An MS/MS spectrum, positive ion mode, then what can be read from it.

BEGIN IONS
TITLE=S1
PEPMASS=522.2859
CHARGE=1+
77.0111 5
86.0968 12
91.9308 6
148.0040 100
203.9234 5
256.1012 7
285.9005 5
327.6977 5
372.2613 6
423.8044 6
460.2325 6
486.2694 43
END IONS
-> Likely formula C26H45NO6S ([M+Na]+, ion C26H45NNaO6S+). RT 4.1 min.
Fragment ions: 86.0968 C5H12N+ | 256.1012 C12H18NO3S+
Candidates for C26H45NO6S [M+Na]+, with the chance of each: Taurodeoxycholic acid, CC(CCC(=O)NCCS(=O)(=O)O)C1CCC2C3CCC4CC(O)CCC4(C)C3CC(O)C12C (0.30) | CC(CCC(=O)NCCS(=O)(=O)O)C1CCC2C1C(C)CC1C2C(O)CC2CC(O)CCC21C (0.08) | other (0.62)

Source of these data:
Organism or sample type: Mus musculus
MS platform: Q Exactive
Method: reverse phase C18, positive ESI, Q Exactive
Extract: methanol-water (1:1)
Data set: ABX 3D Mouse Plates 1-16
